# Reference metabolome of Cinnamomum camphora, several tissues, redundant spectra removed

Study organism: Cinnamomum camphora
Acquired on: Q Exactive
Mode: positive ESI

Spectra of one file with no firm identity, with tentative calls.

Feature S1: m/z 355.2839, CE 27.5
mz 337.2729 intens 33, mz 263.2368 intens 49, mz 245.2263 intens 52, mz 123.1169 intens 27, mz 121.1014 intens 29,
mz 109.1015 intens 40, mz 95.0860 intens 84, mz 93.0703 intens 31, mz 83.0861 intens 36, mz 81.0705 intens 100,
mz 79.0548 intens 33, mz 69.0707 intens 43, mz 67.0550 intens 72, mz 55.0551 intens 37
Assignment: Likely formula C21H38O4 ([M+H]+, ion C21H39O4+). Confidence 0.96.
Fragment ions: 55.0551 = C4H7+; 67.0550 = C5H7+; 69.0707 = C5H9+; 79.0548 = C6H7+; 81.0705 = C6H9+; 83.0861 = C6H11+; 93.0703 = C7H9+; 95.0860 = C7H11+; 109.1015 = C8H13+; 121.1014 = C9H13+; 123.1169 = C9H15+; 245.2263 = C18H29+; 263.2368 = C18H31O+ (C3H8O3 lost); 337.2729 = C21H37O3+ (H2O lost)

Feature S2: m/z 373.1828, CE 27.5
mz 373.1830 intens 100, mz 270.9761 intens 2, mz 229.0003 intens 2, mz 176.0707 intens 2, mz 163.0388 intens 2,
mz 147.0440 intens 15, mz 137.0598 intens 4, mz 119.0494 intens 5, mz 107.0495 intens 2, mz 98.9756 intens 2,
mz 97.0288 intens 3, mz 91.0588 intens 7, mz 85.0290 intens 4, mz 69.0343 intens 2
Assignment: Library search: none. No formula scored well. By mass alone: 107.0495 C7H7O+, 97.0288 C5H5O2+, 85.0290 C4H5O2+.

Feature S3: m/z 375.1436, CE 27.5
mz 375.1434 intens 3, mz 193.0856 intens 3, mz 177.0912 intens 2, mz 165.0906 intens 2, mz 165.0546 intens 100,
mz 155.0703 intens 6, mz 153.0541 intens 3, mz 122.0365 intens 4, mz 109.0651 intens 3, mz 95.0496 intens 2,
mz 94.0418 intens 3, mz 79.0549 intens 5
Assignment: Tentative composition C20H23O7+. Confidence 0.68.
Fragment ions: 79.0549 = C6H7+; 155.0703 = C8H11O3+; 165.0546 = C9H9O3+; 375.1434 = C20H23O7+ (precursor)

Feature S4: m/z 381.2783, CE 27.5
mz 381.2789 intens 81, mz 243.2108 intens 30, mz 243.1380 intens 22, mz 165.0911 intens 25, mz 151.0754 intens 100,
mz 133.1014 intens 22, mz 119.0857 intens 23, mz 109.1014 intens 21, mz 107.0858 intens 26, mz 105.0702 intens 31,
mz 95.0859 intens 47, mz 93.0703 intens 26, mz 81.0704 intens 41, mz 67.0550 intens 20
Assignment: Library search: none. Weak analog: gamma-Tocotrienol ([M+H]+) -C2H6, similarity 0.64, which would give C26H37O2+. Tentative formulas, best first: C26H37O2+ (87% of fragment height). If C26H37O2+: fragments: 243.2108 C18H27+, 243.1380 C16H19O2+, 165.0911 C10H13O2+, 151.0754 C9H11O2+, 133.1014 C10H13+, 119.0857 C9H11+, 109.1014 C8H13+, 107.0858 C8H11+, 105.0702 C8H9+, 95.0859 C7H11+, 93.0703 C7H9+, 81.0704 C6H9+, 67.0550 C5H7+.

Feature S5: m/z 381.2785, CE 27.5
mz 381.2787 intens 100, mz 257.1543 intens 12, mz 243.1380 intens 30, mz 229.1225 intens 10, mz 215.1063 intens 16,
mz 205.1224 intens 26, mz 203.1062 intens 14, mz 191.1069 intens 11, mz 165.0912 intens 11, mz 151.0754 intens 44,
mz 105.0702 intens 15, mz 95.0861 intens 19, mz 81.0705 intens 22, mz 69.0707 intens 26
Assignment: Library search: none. No formula scored well. By mass alone: 165.0912 C10H13O2+, 105.0702 C8H9+, 95.0861 C7H11+.

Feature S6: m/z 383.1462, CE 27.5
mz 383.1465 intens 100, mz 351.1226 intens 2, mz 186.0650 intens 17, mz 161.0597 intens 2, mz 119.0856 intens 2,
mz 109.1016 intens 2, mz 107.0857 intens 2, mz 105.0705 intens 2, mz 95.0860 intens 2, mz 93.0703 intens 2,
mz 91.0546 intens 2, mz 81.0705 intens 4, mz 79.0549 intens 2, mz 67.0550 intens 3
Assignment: Tentative composition C20H24NaO6+. Confidence 0.86.
Fragment ions: 67.0550 = C5H7+; 79.0549 = C6H7+; 81.0705 = C6H9+; 91.0546 = C7H7+; 93.0703 = C7H9+; 95.0860 = C7H11+; 105.0705 = C8H9+; 107.0857 = C8H11+; 109.1016 = C8H13+; 119.0856 = C9H11+; 161.0597 = C10H9O2+; 186.0650 = C10H11NaO2+•; 383.1465 = C20H24NaO6+ (precursor)
Candidates for C20H24O6 [M+Na]+, with the chance of each: Triptolide, CC(C)C12OC1C1OC13C1(C)CCC4=C(COC4=O)C1CC1OC13C2O 0.13; none of these 0.87

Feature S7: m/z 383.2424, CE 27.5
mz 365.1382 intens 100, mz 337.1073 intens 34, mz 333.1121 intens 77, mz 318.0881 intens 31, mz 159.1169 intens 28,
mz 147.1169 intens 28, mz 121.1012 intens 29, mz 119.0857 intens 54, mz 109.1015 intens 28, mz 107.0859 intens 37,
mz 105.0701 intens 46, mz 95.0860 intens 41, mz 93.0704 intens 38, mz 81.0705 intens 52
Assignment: Composition C21H35O6+; not identified further. Confidence 0.99.
Fragment ions: 81.0705 = C6H9+; 93.0704 = C7H9+; 95.0860 = C7H11+; 105.0701 = C8H9+; 107.0859 = C8H11+; 109.1015 = C8H13+; 119.0857 = C9H11+; 121.1012 = C9H13+; 147.1169 = C11H15+; 159.1169 = C12H15+

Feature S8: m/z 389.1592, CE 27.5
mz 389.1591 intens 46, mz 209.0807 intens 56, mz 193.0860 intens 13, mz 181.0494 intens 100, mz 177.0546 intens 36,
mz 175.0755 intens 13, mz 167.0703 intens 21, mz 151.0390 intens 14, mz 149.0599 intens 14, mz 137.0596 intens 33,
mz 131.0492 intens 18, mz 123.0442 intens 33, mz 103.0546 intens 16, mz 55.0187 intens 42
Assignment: Likely formula C21H24O7 ([M+H]+, ion C21H25O7+). Likely class: Furanoid lignans. Confidence 0.74.
Fragment ions: 55.0187 = C3H3O+; 103.0546 = C8H7+; 123.0442 = C7H7O2+; 131.0492 = C9H7O+; 137.0596 = C8H9O2+; 149.0599 = C9H9O2+; 151.0390 = C8H7O3+; 167.0703 = C9H11O3+; 175.0755 = C11H11O2+; 177.0546 = C10H9O3+; 181.0494 = C9H9O4+; 193.0860 = C11H13O3+; 209.0807 = C11H13O4+; 389.1591 = C21H25O7+ (precursor)
Candidates for C21H24O7 [M+H]+, with the chance of each: Medioresil, COc1cc(C2OCC3C(c4cc(OC)c(O)c(OC)c4)OCC23)ccc1O 0.12; COc1cc(CC2COCC2C(=O)c2cc(OC)c(O)c(OC)c2)ccc1O (in silico) 0.11; none of these 0.77

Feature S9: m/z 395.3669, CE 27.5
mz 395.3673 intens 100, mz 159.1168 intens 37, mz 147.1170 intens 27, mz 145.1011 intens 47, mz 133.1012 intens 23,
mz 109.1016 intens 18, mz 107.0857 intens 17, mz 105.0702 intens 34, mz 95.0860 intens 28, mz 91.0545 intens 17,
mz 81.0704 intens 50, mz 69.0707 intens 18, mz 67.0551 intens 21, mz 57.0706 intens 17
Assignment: Likely formula C29H50O2 ([M+H-2H2O]+, ion C29H47+). Confidence 0.82.
Fragment ions: 57.0706 = C4H9+; 67.0551 = C5H7+; 69.0707 = C5H9+; 81.0704 = C6H9+; 91.0545 = C7H7+; 95.0860 = C7H11+; 105.0702 = C8H9+; 107.0857 = C8H11+; 109.1016 = C8H13+; 133.1012 = C10H13+; 145.1011 = C11H13+; 147.1170 = C11H15+; 159.1168 = C12H15+; 395.3673 = C29H47+ (precursor)

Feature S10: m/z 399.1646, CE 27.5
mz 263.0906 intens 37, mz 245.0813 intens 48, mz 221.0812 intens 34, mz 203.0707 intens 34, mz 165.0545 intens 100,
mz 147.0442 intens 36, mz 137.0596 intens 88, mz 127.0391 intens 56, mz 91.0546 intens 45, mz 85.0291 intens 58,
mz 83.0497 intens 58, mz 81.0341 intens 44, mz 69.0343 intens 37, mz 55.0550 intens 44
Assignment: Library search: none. No formula scored well. By mass alone: 127.0391 C6H7O3+, 91.0546 C7H7+, 83.0497 C5H7O+, 81.0341 C5H5O+. Possible markers: 91.0546 (benzyl or tropylium).

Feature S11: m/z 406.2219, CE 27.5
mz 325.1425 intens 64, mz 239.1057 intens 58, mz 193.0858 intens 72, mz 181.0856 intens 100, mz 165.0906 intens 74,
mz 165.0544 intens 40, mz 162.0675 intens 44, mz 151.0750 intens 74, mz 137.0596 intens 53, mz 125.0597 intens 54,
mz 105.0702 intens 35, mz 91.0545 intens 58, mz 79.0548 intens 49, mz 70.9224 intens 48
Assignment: Tentative composition C22H32NO6+. Confidence 0.88.
Fragment ions: 79.0548 = C6H7+; 91.0545 = C7H7+; 105.0702 = C8H9+; 125.0597 = C7H9O2+; 137.0596 = C8H9O2+; 151.0750 = C9H11O2+; 162.0675 = C10H10O2+•; 165.0544 = C9H9O3+; 165.0906 = C10H13O2+; 181.0856 = C10H13O3+; 193.0858 = C11H13O3+

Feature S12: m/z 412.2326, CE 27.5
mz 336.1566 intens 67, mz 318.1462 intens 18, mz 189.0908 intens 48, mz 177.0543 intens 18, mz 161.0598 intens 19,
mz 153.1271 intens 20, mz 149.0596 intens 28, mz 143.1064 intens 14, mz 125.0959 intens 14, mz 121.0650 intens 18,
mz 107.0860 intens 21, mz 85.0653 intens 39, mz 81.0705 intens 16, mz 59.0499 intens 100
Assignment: Likely formula C21H30O7 ([M+NH4]+, ion C21H34NO7+). Confidence 0.77.
Fragment ions: 59.0499 = C3H7O+; 81.0705 = C6H9+; 85.0653 = C5H9O+; 107.0860 = C8H11+; 121.0650 = C8H9O+; 125.0959 = C8H13O+; 143.1064 = C8H15O2+; 149.0596 = C9H9O2+; 153.1271 = C10H17O+; 161.0598 = C10H9O2+; 177.0543 = C10H9O3+; 189.0908 = C12H13O2+; 318.1462 = C18H22O5+•; 336.1566 = C18H24O6+•

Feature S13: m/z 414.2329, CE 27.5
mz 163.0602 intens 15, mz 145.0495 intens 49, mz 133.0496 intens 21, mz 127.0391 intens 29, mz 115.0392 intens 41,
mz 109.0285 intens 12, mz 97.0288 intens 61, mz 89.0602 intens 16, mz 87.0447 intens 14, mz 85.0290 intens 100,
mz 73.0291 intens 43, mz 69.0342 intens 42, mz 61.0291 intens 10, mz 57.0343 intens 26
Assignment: [M+NH4]+ of C17H32O10; a weak lead is hexyl 6-O-pentopyranosylhexopyranoside, CCCCCCOC1OC(COC2OCC(O)C(O)C2O)C(O)C(O)C1O or something close to it. Likely class: Fatty Acyls. Confidence 0.60.
Fragment ions: 57.0343 = C3H5O+; 61.0291 = C2H5O2+; 69.0342 = C4H5O+; 73.0291 = C3H5O2+; 85.0290 = C4H5O2+; 87.0447 = C4H7O2+; 89.0602 = C4H9O2+; 97.0288 = C5H5O2+; 109.0285 = C6H5O2+; 115.0392 = C5H7O3+; 127.0391 = C6H7O3+; 133.0496 = C5H9O4+; 145.0495 = C6H9O4+; 163.0602 = C6H11O5+
Candidates for C17H32O10 [M+NH4]+, with the chance of each: hexyl 6-O-pentopyranosylhexopyranoside, CCCCCCOC1OC(COC2OCC(O)C(O)C2O)C(O)C(O)C1O 0.60; 1-Hexanol arabinosylglucoside, CCCCCCOC1OC(COC2OC(CO)C(O)C2O)C(O)C(O)C1O 0.03; none of these 0.37

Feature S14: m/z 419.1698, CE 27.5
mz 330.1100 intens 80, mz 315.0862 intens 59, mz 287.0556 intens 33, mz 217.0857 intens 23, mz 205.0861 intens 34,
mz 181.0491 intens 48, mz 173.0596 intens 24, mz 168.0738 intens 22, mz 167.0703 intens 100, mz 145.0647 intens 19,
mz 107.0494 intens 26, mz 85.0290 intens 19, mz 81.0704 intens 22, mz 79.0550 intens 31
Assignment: Likely syringaresinol, COc1cc(C2OCC3C(c4cc(OC)c(O)c(OC)c4)OCC23)cc(OC)c1O or a close isomer (C22H26O8, [M+H]+). Confidence 0.77.
Fragment ions: 79.0550 = C6H7+; 81.0704 = C6H9+; 85.0290 = C4H5O2+; 107.0494 = C7H7O+; 145.0647 = C10H9O+; 167.0703 = C9H11O3+; 173.0596 = C11H9O2+; 181.0491 = C9H9O4+; 205.0861 = C12H13O3+; 217.0857 = C13H13O3+; 287.0556 = C15H11O6+; 315.0862 = C17H15O6+; 330.1100 = C18H18O6+•
Candidates for C22H26O8 [M+H]+, with the chance of each: syringaresinol, COc1cc(C2OCC3C(c4cc(OC)c(O)c(OC)c4)OCC23)cc(OC)c1O 0.48; none of these 0.52

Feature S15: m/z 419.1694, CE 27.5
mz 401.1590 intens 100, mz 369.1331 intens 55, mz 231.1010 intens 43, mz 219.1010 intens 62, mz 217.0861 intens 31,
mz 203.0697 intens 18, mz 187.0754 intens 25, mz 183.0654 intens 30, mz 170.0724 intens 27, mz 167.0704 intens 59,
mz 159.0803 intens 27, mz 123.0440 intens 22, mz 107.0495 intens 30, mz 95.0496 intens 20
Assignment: Likely syringaresinol, COc1cc(C2OCC3C(c4cc(OC)c(O)c(OC)c4)OCC23)cc(OC)c1O or a close isomer (C22H26O8, [M+H]+). Confidence 0.73.
Fragment ions: 95.0496 = C6H7O+; 107.0495 = C7H7O+; 123.0440 = C7H7O2+; 159.0803 = C11H11O+; 167.0704 = C9H11O3+; 170.0724 = C12H10O+•; 183.0654 = C9H11O4+; 187.0754 = C12H11O2+; 203.0697 = C12H11O3+; 217.0861 = C13H13O3+; 219.1010 = C13H15O3+; 231.1010 = C14H15O3+; 369.1331 = C21H21O6+ (CH6O2 lost); 401.1590 = C22H25O7+ (H2O lost)
Candidates, with the chance of each: syringaresinol, COc1cc(C2OCC3C(c4cc(OC)c(O)c(OC)c4)OCC23)cc(OC)c1O as [M+H]+ 0.47; COc1cc2c(c(OC)c1O)OCC1Cc3cc(OC)c(O)c(OC)c3C2C1CO as [M+H]+ 0.04; COc1cc(C2OC(c3cc(OC)c(O)c(OC)c3)C(CO)C2CO)cc(OC)c1O as [M+H-H2O]+ 0.04; none of these 0.45

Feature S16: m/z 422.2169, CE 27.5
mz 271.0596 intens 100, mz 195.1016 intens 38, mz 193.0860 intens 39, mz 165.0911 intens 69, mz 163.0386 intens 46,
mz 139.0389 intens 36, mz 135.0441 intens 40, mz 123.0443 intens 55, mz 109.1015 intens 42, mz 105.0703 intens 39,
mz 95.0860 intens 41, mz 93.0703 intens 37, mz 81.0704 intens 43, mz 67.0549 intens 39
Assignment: Tentative composition C22H32NO7+. Confidence 0.61.
Fragment ions: 67.0549 = C5H7+; 81.0704 = C6H9+; 93.0703 = C7H9+; 95.0860 = C7H11+; 105.0703 = C8H9+; 109.1015 = C8H13+; 123.0443 = C7H7O2+; 135.0441 = C8H7O2+; 139.0389 = C7H7O3+; 163.0386 = C9H7O3+; 165.0911 = C10H13O2+; 193.0860 = C11H13O3+; 195.1016 = C11H15O3+

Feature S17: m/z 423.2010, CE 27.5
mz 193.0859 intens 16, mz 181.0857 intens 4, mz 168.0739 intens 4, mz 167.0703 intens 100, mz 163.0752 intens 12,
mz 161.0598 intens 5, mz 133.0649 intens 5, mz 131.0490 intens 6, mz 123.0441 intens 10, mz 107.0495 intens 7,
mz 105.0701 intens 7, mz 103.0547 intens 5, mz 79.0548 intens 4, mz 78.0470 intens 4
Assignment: [M+H]+ of C22H30O8; best candidate, uncertain: 5,5'-Dimethoxysecoisolariciresinol, COc1cc(CC(CO)C(CO)Cc2cc(OC)c(O)c(OC)c2)cc(OC)c1O. Likely class: Dibenzylbutane lignans. Confidence 0.54.
Fragment ions: 79.0548 = C6H7+; 103.0547 = C8H7+; 105.0701 = C8H9+; 107.0495 = C7H7O+; 123.0441 = C7H7O2+; 131.0490 = C9H7O+; 133.0649 = C9H9O+; 161.0598 = C10H9O2+; 163.0752 = C10H11O2+; 167.0703 = C9H11O3+; 193.0859 = C11H13O3+
Candidates for C22H30O8 [M+H]+, with the chance of each: 5,5'-Dimethoxysecoisolariciresinol, COc1cc(CC(CO)C(CO)Cc2cc(OC)c(O)c(OC)c2)cc(OC)c1O 0.54; COc1cc(CC(O)C(O)CC(O)CCc2cc(OC)c(O)c(OC)c2)ccc1O 0.04; none of these 0.42

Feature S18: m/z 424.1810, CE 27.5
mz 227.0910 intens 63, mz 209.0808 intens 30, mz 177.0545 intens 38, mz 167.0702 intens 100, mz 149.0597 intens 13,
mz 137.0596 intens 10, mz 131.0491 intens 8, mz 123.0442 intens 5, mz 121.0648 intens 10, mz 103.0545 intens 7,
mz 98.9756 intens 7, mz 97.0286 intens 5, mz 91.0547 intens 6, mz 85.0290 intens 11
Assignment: [M+NH4]+ of C17H26O11; a weak lead is COc1cc(C(O)C(CO)OC2OC(CO)C(O)C(O)C2O)cc(OC)c1O or something close to it. Confidence 0.51.
Fragment ions: 85.0290 = C4H5O2+; 91.0547 = C7H7+; 97.0286 = C5H5O2+; 103.0545 = C8H7+; 121.0648 = C8H9O+; 123.0442 = C7H7O2+; 131.0491 = C9H7O+; 137.0596 = C8H9O2+; 149.0597 = C9H9O2+; 167.0702 = C9H11O3+; 177.0545 = C10H9O3+; 209.0808 = C11H13O4+; 227.0910 = C11H15O5+
Candidates for C17H26O11 [M+NH4]+, with the chance of each: COc1cc(C(O)C(O)CO)cc(OC)c1OC1OC(CO)C(O)C(O)C1O 0.15; COc1cc(C(O)C(CO)OC2OC(CO)C(O)C(O)C2O)cc(OC)c1O 0.13; COc1cc(C(OC2OC(CO)C(O)C(O)C2O)C(O)CO)cc(OC)c1O 0.12; COc1cc(C(O)C(O)COC2OC(CO)C(O)C(O)C2O)cc(OC)c1O 0.03; none of these 0.57

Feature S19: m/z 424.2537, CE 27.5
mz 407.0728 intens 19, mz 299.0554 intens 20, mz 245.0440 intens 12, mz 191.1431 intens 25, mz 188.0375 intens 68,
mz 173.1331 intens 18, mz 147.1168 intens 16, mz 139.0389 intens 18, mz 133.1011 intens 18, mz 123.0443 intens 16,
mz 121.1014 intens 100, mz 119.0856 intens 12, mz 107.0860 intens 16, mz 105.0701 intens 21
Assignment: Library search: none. No formula scored well. By mass alone: 173.1331 C13H17+, 147.1168 C11H15+, 139.0389 C7H7O3+, 133.1011 C10H13+, 123.0443 C7H7O2+, 121.1014 C9H13+, 119.0856 C9H11+, 107.0860 C8H11+, 105.0701 C8H9+.

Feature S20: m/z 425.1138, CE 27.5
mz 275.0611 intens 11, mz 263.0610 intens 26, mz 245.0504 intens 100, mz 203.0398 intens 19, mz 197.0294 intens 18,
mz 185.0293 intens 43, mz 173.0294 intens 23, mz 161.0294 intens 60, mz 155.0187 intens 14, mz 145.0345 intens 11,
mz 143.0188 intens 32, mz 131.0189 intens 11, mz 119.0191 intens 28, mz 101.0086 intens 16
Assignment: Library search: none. No formula scored well. Precursor loses C6H10O5 to 263.0610, C6H12O6 to 245.0504, C12H20O10 to 101.0086.

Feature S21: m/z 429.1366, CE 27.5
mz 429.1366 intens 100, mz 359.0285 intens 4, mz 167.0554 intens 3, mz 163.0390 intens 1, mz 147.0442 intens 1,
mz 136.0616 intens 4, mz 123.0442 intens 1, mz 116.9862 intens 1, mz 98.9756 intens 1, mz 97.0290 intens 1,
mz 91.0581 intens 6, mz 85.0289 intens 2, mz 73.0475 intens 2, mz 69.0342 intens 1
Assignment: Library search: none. No formula scored well. By mass alone: 136.0616 C5H6N5+, 123.0442 C7H7O2+, 97.0290 C5H5O2+, 85.0289 C4H5O2+. Possible markers: 136.0616 (protonated adenine).

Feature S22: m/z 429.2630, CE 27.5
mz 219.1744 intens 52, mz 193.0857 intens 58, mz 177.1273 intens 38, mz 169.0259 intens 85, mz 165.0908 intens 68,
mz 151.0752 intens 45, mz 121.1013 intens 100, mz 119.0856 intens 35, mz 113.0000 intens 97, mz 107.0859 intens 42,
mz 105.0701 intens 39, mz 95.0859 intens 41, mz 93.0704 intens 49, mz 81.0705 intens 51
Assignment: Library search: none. No formula scored well. By mass alone: 121.1013 C9H13+, 119.0856 C9H11+, 107.0859 C8H11+, 105.0701 C8H9+, 95.0859 C7H11+, 93.0704 C7H9+, 81.0705 C6H9+.

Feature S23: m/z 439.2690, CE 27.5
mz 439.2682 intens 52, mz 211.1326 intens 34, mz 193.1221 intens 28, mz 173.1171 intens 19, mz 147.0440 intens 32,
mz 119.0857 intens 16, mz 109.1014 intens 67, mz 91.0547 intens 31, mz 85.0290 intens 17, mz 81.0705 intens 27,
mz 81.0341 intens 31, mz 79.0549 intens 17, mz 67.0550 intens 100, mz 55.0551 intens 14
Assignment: Likely formula C24H38O7 ([M+H]+, ion C24H39O7+). Confidence 0.75.
Fragment ions: 55.0551 = C4H7+; 67.0550 = C5H7+; 79.0549 = C6H7+; 81.0341 = C5H5O+; 81.0705 = C6H9+; 85.0290 = C4H5O2+; 91.0547 = C7H7+; 109.1014 = C8H13+; 119.0857 = C9H11+; 147.0440 = C9H7O2+; 173.1171 = C9H17O3+; 193.1221 = C12H17O2+; 211.1326 = C12H19O3+; 439.2682 = C24H39O7+ (precursor)

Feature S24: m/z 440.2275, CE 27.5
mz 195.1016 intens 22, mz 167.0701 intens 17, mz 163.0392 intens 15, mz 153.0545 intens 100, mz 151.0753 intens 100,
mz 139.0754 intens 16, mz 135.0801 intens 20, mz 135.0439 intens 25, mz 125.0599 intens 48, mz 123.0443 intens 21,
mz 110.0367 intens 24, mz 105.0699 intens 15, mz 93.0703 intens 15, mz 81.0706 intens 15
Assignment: Likely formula C22H30O8 ([M+NH4]+, ion C22H34NO8+). Confidence 0.86.
Fragment ions: 81.0706 = C6H9+; 93.0703 = C7H9+; 105.0699 = C8H9+; 110.0367 = C6H6O2+•; 123.0443 = C7H7O2+; 125.0599 = C7H9O2+; 135.0439 = C8H7O2+; 135.0801 = C9H11O+; 139.0754 = C8H11O2+; 151.0753 = C9H11O2+; 153.0545 = C8H9O3+; 163.0392 = C9H7O3+; 167.0701 = C9H11O3+; 195.1016 = C11H15O3+

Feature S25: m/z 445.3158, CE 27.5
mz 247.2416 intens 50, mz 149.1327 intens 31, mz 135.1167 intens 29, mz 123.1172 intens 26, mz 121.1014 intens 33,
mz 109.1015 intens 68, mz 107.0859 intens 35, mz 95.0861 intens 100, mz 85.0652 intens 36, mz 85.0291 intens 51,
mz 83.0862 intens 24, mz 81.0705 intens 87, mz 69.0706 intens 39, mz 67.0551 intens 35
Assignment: Tentative composition C24H45O7+. Confidence 0.63.
Fragment ions: 67.0551 = C5H7+; 69.0706 = C5H9+; 81.0705 = C6H9+; 83.0862 = C6H11+; 85.0291 = C4H5O2+; 85.0652 = C5H9O+; 95.0861 = C7H11+; 107.0859 = C8H11+; 109.1015 = C8H13+; 121.1014 = C9H13+; 123.1172 = C9H15+; 135.1167 = C10H15+; 149.1327 = C11H17+; 247.2416 = C18H31+

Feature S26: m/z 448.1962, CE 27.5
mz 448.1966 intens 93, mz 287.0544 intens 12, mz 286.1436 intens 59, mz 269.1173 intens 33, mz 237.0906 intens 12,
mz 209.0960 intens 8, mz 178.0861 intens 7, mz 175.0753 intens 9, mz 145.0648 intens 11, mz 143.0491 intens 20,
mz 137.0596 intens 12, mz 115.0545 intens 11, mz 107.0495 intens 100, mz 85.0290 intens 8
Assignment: [M+H]+ of C23H29NO8; a weak lead is COc1cc2c(cc1O)C(Cc1ccc(OC3OC(CO)C(O)C(O)C3O)cc1)NCC2 or something close to it. Confidence 0.53.
Fragment ions: 85.0290 = C4H5O2+; 107.0495 = C7H7O+; 115.0545 = C9H7+; 137.0596 = C8H9O2+; 143.0491 = C10H7O+; 145.0648 = C10H9O+; 175.0753 = C11H11O2+; 178.0861 = C10H12NO2+; 209.0960 = C15H13O+; 237.0906 = C16H13O2+; 269.1173 = C17H17O3+; 286.1436 = C17H20NO3+; 287.0544 = C15H11O6+; 448.1966 = C23H30NO8+ (precursor)
Candidates for C23H29NO8 [M+H]+, with the chance of each: COc1cc2c(cc1O)C(Cc1ccc(OC3OC(CO)C(O)C(O)C3O)cc1)NCC2 0.18; none of these 0.82

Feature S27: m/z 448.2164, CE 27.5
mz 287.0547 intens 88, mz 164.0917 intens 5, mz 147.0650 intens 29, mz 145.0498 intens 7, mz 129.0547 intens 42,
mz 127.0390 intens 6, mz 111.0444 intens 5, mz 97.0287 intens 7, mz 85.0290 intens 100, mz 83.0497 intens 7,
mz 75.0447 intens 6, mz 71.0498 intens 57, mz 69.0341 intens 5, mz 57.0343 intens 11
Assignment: [M+NH4]+ of C20H30O10; a weak lead is CC1OC(OC2C(O)C(CO)OC(OCCc3ccccc3)C2O)C(O)C(O)C1O or something close to it. Confidence 0.52.
Fragment ions: 57.0343 = C3H5O+; 69.0341 = C4H5O+; 71.0498 = C4H7O+; 75.0447 = C3H7O2+; 83.0497 = C5H7O+; 85.0290 = C4H5O2+; 97.0287 = C5H5O2+; 111.0444 = C6H7O2+; 127.0390 = C6H7O3+; 129.0547 = C6H9O3+; 145.0498 = C6H9O4+; 147.0650 = C6H11O4+; 164.0917 = C6H14NO4+
Candidates for C20H30O10 [M+NH4]+, with the chance of each: 2-Phenylethyl D-rutinoside, CC1OC(OCC2OC(OCCc3ccccc3)C(O)C(O)C2O)C(O)C(O)C1O 0.30; CC1OC(OC2C(O)C(CO)OC(OCCc3ccccc3)C2O)C(O)C(O)C1O 0.05; CC1OC(OC2C(OCCc3ccccc3)OC(CO)C(O)C2O)C(O)C(O)C1O 0.04; none of these 0.61

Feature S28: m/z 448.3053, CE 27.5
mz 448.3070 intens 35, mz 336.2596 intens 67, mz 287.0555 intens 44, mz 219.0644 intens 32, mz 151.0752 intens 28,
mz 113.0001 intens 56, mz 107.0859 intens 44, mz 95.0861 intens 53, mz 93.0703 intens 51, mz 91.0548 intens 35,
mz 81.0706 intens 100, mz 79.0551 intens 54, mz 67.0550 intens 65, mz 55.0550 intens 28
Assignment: Likely formula C26H38O5 ([M+NH4]+, ion C26H42NO5+). Confidence 0.84.
Fragment ions: 55.0550 = C4H7+; 67.0550 = C5H7+; 79.0551 = C6H7+; 81.0706 = C6H9+; 91.0548 = C7H7+; 93.0703 = C7H9+; 95.0861 = C7H11+; 107.0859 = C8H11+; 151.0752 = C9H11O2+; 219.0644 = C12H11O4+; 448.3070 = C26H42NO5+ (precursor)

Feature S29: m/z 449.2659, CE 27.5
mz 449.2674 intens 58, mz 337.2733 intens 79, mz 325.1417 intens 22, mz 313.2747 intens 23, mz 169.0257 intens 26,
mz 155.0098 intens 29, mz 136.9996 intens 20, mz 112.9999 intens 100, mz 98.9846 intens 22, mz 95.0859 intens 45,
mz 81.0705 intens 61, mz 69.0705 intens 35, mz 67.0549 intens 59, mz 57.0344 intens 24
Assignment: Likely formula C22H41O7P ([M+H]+, ion C22H42O7P+). Confidence 0.88.
Fragment ions: 57.0344 = C3H5O+; 67.0549 = C5H7+; 69.0705 = C5H9+; 81.0705 = C6H9+; 95.0859 = C7H11+; 98.9846 = H4O4P+; 112.9999 = CH6O4P+; 136.9996 = C3H6O4P+; 155.0098 = C3H8O5P+; 169.0257 = C4H10O5P+; 313.2747 = C19H37O3+; 325.1417 = C13H26O7P+; 337.2733 = C21H37O3+; 449.2674 = C22H42O7P+ (precursor)
Candidates for C22H41O7P [M+H]+, with the chance of each: CCCCCC=CCC=CCCCCCCCC(=O)OCC(O)COP(=O)(O)OC 0.53; CCCCCC=CCC=CCCCCCCCC(=O)OC(CO)COP(=O)(O)OC (in silico) 0.04; none of these 0.43
